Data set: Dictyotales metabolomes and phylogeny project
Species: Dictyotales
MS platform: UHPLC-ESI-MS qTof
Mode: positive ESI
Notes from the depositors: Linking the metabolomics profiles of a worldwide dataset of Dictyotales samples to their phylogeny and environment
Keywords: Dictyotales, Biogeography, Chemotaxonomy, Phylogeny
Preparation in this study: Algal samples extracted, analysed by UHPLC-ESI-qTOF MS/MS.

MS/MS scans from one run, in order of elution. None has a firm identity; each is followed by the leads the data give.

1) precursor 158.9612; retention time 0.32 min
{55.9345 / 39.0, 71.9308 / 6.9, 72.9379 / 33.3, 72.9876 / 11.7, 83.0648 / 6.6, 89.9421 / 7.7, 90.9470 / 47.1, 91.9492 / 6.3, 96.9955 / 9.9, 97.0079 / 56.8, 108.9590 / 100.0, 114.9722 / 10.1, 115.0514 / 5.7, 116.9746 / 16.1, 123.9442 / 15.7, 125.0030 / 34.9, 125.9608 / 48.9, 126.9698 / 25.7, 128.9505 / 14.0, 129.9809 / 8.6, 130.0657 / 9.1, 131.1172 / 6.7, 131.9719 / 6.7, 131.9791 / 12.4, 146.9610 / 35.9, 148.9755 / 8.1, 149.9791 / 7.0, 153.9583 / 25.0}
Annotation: Reads as inorganic or metal-containing ion. Confidence 0.80.

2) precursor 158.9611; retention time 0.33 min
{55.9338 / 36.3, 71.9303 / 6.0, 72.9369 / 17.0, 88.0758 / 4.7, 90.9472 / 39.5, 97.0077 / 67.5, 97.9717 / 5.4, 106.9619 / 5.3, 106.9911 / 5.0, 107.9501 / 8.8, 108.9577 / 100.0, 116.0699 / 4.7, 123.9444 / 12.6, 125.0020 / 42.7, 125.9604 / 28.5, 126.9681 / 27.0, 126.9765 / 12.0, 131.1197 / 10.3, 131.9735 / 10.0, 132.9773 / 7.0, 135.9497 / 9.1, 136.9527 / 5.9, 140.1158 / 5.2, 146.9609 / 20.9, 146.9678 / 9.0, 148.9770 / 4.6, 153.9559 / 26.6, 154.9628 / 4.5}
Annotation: Reads as inorganic or metal-containing ion. Confidence 0.80.

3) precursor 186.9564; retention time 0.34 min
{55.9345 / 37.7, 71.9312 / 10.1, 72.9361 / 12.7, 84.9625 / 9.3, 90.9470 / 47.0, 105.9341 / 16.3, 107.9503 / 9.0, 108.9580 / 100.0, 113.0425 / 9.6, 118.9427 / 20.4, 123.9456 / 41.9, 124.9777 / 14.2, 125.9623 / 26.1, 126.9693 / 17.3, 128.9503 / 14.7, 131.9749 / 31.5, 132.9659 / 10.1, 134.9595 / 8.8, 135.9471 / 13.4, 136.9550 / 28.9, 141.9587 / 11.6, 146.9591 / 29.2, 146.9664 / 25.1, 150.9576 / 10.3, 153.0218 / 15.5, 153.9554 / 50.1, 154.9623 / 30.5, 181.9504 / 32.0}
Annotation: Reads as inorganic or metal-containing ion. Confidence 0.80.

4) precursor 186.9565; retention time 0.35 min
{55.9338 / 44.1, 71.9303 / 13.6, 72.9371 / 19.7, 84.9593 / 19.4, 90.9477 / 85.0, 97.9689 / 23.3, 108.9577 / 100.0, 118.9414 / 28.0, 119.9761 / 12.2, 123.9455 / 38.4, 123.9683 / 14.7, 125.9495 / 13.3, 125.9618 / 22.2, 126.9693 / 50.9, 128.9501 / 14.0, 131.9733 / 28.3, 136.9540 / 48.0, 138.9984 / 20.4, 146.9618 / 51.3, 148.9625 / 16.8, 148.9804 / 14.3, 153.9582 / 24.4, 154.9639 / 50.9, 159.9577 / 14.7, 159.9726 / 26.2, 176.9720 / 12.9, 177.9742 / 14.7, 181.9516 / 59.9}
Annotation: Reads as inorganic or metal-containing ion. Confidence 0.65.

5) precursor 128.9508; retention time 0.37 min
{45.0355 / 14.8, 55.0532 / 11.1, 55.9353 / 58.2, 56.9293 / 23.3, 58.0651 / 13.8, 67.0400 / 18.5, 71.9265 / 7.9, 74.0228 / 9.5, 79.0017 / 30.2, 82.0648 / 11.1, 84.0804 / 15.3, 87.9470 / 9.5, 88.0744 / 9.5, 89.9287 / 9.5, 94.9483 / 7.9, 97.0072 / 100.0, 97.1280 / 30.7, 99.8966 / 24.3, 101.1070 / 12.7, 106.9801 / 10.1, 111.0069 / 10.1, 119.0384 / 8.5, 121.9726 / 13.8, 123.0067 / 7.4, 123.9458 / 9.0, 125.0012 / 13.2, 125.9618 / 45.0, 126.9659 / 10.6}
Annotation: Not annotated.

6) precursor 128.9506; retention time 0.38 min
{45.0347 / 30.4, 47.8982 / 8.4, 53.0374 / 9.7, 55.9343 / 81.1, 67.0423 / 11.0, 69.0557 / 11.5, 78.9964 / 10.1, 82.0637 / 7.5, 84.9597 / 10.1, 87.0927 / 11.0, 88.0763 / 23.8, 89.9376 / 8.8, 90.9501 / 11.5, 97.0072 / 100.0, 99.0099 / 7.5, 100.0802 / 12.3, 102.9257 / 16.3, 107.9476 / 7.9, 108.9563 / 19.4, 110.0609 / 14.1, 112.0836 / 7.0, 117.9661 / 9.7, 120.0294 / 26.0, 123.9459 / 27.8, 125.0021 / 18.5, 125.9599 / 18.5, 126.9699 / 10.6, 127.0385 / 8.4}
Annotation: Best ion formula, uncertain: C2H3Cl2O2+. This scan alone may not settle the call. Much of the strong signal is not assigned to this ion.

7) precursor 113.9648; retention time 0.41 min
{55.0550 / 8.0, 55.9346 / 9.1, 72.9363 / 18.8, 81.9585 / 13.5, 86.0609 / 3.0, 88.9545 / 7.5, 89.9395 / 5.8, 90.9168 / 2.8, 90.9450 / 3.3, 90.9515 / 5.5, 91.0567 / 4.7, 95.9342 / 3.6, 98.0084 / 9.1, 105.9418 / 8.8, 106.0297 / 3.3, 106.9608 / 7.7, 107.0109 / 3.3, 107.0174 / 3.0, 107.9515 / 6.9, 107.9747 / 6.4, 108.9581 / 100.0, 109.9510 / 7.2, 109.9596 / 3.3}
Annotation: Reads as inorganic or metal-containing ion. Confidence 0.65.

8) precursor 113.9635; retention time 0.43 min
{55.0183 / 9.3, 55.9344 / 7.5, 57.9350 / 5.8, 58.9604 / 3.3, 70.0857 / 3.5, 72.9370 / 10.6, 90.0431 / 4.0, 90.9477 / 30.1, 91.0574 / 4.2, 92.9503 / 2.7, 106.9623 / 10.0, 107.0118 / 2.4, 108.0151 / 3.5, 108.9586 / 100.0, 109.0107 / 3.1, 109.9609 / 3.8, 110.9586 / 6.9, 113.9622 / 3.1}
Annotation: Reads as inorganic or metal-containing ion. Confidence 0.80.

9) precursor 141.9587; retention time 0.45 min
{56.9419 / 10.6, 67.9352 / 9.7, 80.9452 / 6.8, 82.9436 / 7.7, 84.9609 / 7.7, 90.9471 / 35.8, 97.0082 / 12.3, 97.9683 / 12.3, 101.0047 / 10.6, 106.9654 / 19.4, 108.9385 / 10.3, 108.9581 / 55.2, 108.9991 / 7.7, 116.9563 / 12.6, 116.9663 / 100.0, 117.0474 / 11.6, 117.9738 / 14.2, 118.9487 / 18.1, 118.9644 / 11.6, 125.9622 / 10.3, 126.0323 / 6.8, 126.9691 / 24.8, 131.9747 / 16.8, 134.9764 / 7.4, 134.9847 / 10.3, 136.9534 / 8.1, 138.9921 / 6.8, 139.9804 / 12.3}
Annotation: Reads as inorganic or metal-containing ion. Confidence 0.65.

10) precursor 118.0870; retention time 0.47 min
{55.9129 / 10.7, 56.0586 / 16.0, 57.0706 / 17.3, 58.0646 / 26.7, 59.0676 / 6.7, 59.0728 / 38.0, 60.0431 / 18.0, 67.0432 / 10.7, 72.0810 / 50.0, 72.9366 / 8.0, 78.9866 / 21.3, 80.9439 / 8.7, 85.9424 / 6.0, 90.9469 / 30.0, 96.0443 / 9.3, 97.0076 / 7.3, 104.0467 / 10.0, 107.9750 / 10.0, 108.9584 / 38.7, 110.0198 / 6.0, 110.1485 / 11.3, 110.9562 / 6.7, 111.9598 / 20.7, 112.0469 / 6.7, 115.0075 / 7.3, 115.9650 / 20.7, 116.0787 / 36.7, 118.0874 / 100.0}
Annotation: Losses from the precursor: CH2O2 to 72.0810. Small ions: 72.0810 C4H10N+, 58.0646 C3H8N+, 57.0706 C4H9+.

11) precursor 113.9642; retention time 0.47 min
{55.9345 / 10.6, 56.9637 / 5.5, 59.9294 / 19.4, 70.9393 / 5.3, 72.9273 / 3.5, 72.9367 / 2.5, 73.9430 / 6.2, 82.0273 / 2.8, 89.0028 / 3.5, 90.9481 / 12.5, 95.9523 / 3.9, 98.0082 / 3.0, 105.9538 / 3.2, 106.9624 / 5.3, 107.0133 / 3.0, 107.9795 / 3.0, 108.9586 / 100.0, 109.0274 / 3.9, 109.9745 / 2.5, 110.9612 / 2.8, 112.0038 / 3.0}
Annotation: Reads as inorganic or metal-containing ion. Confidence 0.80.

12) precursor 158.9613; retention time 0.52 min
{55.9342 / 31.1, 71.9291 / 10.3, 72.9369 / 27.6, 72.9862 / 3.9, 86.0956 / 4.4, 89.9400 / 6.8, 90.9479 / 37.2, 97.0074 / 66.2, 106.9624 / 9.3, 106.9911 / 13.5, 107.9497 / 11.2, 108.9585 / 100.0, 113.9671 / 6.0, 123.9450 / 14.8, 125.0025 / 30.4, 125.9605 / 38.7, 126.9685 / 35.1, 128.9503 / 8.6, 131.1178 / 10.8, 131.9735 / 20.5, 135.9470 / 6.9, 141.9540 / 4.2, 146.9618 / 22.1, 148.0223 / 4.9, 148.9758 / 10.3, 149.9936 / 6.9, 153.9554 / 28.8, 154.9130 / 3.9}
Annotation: Reads as inorganic or metal-containing ion. Confidence 0.80.

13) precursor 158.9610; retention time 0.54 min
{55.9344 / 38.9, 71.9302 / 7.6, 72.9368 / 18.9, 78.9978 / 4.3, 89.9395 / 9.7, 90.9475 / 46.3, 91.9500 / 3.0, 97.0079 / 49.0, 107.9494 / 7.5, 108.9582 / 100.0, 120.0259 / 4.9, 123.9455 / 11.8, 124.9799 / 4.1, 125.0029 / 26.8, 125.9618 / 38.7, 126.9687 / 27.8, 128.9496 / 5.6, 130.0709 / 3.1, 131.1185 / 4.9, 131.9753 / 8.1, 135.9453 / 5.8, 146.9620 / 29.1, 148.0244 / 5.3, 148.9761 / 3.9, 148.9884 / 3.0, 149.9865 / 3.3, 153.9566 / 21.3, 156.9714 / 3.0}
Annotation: Reads as inorganic or metal-containing ion. Confidence 0.80.

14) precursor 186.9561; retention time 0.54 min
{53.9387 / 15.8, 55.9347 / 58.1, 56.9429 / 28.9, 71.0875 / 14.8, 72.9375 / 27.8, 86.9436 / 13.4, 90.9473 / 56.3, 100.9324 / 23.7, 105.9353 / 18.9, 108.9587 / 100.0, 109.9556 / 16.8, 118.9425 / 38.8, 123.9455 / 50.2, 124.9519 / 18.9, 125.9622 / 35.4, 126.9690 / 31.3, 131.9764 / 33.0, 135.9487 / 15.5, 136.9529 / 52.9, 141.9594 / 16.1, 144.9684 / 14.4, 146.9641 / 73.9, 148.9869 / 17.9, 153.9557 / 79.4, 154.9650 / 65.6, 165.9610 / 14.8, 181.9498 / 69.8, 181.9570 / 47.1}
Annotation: Reads as inorganic or metal-containing ion. Confidence 0.65.

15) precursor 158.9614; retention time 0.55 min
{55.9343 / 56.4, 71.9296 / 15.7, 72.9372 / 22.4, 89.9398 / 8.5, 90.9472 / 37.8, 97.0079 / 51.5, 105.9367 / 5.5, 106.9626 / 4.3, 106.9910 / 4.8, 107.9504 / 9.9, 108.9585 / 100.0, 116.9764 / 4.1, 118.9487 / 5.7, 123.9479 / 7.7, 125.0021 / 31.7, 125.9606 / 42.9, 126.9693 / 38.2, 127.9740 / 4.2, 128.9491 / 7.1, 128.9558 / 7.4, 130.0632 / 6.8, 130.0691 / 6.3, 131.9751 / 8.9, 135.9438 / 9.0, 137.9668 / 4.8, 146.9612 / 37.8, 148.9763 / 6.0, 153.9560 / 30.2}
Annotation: Reads as inorganic or metal-containing ion. Confidence 0.80.

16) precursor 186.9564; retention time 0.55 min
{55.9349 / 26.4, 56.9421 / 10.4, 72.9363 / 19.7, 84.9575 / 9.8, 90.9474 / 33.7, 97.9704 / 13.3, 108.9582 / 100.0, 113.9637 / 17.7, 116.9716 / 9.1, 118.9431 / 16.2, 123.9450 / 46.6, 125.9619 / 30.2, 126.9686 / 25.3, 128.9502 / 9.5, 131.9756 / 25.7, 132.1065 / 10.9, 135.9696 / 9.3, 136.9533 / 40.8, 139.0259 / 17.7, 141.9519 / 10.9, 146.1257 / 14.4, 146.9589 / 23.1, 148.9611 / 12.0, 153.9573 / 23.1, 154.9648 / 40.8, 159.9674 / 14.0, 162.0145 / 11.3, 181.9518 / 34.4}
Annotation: Reads as inorganic or metal-containing ion. Confidence 0.80.

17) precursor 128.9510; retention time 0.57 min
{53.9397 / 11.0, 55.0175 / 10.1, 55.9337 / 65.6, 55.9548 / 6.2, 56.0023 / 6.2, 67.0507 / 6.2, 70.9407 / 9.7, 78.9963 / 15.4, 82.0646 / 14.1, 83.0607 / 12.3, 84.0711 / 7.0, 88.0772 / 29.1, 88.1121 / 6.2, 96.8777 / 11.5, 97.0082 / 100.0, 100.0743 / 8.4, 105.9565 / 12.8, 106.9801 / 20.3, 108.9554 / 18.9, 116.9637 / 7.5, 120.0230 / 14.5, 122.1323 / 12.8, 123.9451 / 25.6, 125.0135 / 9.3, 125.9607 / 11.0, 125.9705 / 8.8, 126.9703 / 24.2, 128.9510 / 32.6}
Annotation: No confident match or formula.

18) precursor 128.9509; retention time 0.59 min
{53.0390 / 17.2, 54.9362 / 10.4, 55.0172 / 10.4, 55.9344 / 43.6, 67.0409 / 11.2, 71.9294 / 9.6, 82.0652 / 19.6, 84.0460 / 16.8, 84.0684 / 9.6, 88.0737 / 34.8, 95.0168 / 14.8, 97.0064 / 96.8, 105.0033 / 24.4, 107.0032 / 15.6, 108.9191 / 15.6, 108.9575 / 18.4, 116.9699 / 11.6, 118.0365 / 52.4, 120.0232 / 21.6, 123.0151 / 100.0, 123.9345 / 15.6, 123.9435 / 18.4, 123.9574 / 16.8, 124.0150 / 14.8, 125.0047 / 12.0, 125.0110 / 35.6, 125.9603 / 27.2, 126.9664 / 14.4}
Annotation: Best ion formula, uncertain: C2H3Cl2O2+. This scan alone may not settle the call. Much of the strong signal is not assigned to this ion.

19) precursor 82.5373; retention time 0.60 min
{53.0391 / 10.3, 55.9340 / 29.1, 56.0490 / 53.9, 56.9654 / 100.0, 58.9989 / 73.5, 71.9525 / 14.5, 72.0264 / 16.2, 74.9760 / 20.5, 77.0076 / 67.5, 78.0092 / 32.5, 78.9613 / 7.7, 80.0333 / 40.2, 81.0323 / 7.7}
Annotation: No annotation.
